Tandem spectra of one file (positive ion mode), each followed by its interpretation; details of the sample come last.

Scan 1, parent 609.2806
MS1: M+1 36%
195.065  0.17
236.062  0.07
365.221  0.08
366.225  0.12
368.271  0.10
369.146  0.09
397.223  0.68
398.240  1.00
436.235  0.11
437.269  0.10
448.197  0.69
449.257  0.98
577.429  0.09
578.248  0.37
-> Best ion formula, uncertain: C33H41N2O9+. (p = 0.90). Observed at 24.4 min. Collision energy 35.
Annotated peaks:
- 195.065 = C10H11O4+
- 397.223 = C21H33O7+
- 436.235 = C23H34NO7+ (loss of C10H7NO2)
- 448.197 = C23H30NO8+ (loss of C10H11NO)

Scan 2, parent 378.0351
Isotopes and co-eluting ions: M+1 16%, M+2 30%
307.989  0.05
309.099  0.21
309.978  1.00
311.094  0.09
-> Likely inorganic or metal-containing ion. This scan alone may not settle the call. (p = 0.78). Observed at 24.4 min. Collision energy 35.

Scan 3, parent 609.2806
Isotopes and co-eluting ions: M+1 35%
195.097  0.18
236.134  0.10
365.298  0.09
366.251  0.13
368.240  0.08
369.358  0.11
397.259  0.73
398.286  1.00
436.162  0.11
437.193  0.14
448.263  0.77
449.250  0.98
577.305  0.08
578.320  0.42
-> Tentatively Reserpine, COC(=O)C1C2CC3c4[nH]c5cc(OC)ccc5c4CCN3CC2CC(OC(=O)c2cc(OC)c(OC)c(OC)c2)C1OC (C33H40N2O9, [M+H]+). This scan alone may not settle the call. (p = 0.58). Observed at 24.6 min. Collision energy 35.
Ranked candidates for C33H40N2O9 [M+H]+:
- Reserpine, COC(=O)C1C2CC3c4[nH]c5cc(OC)ccc5c4CCN3CC2CC(OC(=O)c2cc(OC)c(OC)c(OC)c2)C1OC 0.58
- Methoserpidine, COC(=O)C1C2CC3c4[nH]c5ccc(OC)cc5c4CCN3CC2CC(OC(=O)c2cc(OC)c(OC)c(OC)c2)C1OC 0.11
- not listed 0.31
Annotated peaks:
- 195.097 = C6H15N2O5+
- 365.298 = C25H37N2+
- 398.286 = C29H36N+
- 436.162 = C21H26NO9+ (loss of C12H15N)
- 448.263 = C32H34NO+ (loss of CH7NO8)

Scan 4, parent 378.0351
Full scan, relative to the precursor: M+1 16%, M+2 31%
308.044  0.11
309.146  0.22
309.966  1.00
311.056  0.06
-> Likely inorganic or metal-containing ion. This scan alone may not settle the call. (p = 0.78). Observed at 24.6 min. Collision energy 35.

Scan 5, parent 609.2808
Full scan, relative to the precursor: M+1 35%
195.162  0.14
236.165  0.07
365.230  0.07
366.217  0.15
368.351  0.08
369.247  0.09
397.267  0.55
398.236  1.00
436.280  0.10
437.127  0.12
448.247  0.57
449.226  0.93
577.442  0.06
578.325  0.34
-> Tentatively Reserpine, COC(=O)C1C2CC3c4[nH]c5cc(OC)ccc5c4CCN3CC2CC(OC(=O)c2cc(OC)c(OC)c(OC)c2)C1OC (C33H40N2O9, [M+H]+). This scan alone may not settle the call. (p = 0.57). Observed at 24.5 min. Collision energy 35.
Ranked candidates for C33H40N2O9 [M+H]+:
- Reserpine, COC(=O)C1C2CC3c4[nH]c5cc(OC)ccc5c4CCN3CC2CC(OC(=O)c2cc(OC)c(OC)c(OC)c2)C1OC 0.57
- Methoserpidine, COC(=O)C1C2CC3c4[nH]c5ccc(OC)cc5c4CCN3CC2CC(OC(=O)c2cc(OC)c(OC)c(OC)c2)C1OC 0.20
- not listed 0.23
Annotated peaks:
- 236.165 = C14H22NO2+
- 437.127 = C24H21O8+ (loss of C9H20N2O)
- 448.247 = C28H34NO4+ (loss of C5H7NO5)

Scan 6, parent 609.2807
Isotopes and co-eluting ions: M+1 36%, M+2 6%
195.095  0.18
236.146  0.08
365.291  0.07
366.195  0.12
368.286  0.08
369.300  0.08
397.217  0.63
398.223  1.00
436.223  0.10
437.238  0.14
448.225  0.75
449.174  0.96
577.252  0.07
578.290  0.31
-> Tentatively Reserpine, COC(=O)C1C2CC3c4[nH]c5cc(OC)ccc5c4CCN3CC2CC(OC(=O)c2cc(OC)c(OC)c(OC)c2)C1OC (C33H40N2O9, [M+H]+). This scan alone may not settle the call. (p = 0.52). Observed at 24.6 min. Collision energy 35.
Ranked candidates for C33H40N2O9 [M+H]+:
- Reserpine, COC(=O)C1C2CC3c4[nH]c5cc(OC)ccc5c4CCN3CC2CC(OC(=O)c2cc(OC)c(OC)c(OC)c2)C1OC 0.52
- Methoserpidine, COC(=O)C1C2CC3c4[nH]c5ccc(OC)cc5c4CCN3CC2CC(OC(=O)c2cc(OC)c(OC)c(OC)c2)C1OC 0.05
- not listed 0.43
Annotated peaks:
- 236.146 = C17H18N+
- 448.225 = C31H30NO2+ (loss of C2H11NO7)
- 577.252 = C32H37N2O8+ (loss of CH4O)

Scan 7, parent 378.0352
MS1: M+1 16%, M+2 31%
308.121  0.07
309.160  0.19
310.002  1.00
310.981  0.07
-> Likely inorganic or metal-containing ion. This scan alone may not settle the call. (p = 0.78). Observed at 24.5 min. Collision energy 35.

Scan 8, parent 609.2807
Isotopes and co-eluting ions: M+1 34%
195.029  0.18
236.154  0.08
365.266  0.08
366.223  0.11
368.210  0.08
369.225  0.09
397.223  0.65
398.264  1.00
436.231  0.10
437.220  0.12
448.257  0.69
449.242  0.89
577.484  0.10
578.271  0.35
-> Best ion formula, uncertain: C33H41N2O9+. This scan alone may not settle the call. (p = 0.88). Observed at 24.5 min. Collision energy 35.
Annotated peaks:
- 195.029 = C9H7O5+
- 366.223 = C27H28N+
- 397.223 = C21H33O7+
- 449.242 = C27H33N2O4+ (loss of C6H8O5)

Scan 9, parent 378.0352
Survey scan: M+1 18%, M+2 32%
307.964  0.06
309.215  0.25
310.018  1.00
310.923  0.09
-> Likely inorganic or metal-containing ion. This scan alone may not settle the call. (p = 0.78). Observed at 24.6 min. Collision energy 35.

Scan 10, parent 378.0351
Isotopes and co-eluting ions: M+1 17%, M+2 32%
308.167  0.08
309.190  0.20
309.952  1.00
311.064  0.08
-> Likely inorganic or metal-containing ion. This scan alone may not settle the call. (p = 0.78). Observed at 24.5 min. Collision energy 35.

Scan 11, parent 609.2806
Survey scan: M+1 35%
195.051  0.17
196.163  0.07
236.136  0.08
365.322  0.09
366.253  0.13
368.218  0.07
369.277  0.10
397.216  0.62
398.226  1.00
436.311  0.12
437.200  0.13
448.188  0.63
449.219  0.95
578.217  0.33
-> Best ion formula, uncertain: C33H41N2O9+. (p = 0.52). Observed at 24.4 min. Collision energy 35.
Annotated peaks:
- 195.051 = C6H11O7+
- 437.200 = C26H29O6+ (loss of C7H12N2O3)

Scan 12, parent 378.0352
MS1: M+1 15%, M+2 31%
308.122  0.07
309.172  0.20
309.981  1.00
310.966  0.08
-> Likely inorganic or metal-containing ion. (p = 0.65). Observed at 24.4 min. Collision energy 35.

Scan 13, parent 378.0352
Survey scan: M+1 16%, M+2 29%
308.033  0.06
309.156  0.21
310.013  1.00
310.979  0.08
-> Likely inorganic or metal-containing ion. This scan alone may not settle the call. (p = 0.78). Observed at 24.4 min. Collision energy 35.

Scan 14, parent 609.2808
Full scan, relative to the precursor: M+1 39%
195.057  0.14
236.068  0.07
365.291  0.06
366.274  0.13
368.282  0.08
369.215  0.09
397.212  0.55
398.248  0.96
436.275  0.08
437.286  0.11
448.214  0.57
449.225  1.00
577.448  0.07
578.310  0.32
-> Tentatively Reserpine, COC(=O)C1C2CC3c4[nH]c5cc(OC)ccc5c4CCN3CC2CC(OC(=O)c2cc(OC)c(OC)c(OC)c2)C1OC (C33H40N2O9, [M+H]+). This scan alone may not settle the call. (p = 0.57). Observed at 24.4 min. Collision energy 35.
Ranked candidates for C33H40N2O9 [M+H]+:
- Reserpine, COC(=O)C1C2CC3c4[nH]c5cc(OC)ccc5c4CCN3CC2CC(OC(=O)c2cc(OC)c(OC)c(OC)c2)C1OC 0.57
- Methoserpidine, COC(=O)C1C2CC3c4[nH]c5ccc(OC)cc5c4CCN3CC2CC(OC(=O)c2cc(OC)c(OC)c(OC)c2)C1OC 0.20
- not listed 0.23
Annotated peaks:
- 397.212 = C23H29N2O4+
- 398.248 = C28H32NO+
- 437.286 = C32H37O+ (loss of CH4N2O8)
- 448.214 = C27H30NO5+ (loss of C6H11NO4)

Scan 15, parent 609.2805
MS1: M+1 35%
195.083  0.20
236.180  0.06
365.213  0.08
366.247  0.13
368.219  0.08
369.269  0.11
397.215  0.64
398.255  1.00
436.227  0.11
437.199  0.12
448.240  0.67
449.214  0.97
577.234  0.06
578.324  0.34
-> Best ion formula, uncertain: C33H41N2O9+. This scan alone may not settle the call. (p = 0.88). Observed at 24.5 min. Collision energy 35.
Annotated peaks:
- 365.213 = C24H29O3+
- 436.227 = C30H30NO2+ (loss of C3H11NO7)
- 437.199 = C26H29O6+ (loss of C7H12N2O3)

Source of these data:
Listed for the study as a whole: Jatropha curcas, blank sample
Mass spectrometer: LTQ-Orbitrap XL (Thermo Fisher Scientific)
This injection: dev stage: stage 3; tissue: fruit; isolate: KDRI2022_SE15_JC0003; organism: Jatropha curcas
Dataset: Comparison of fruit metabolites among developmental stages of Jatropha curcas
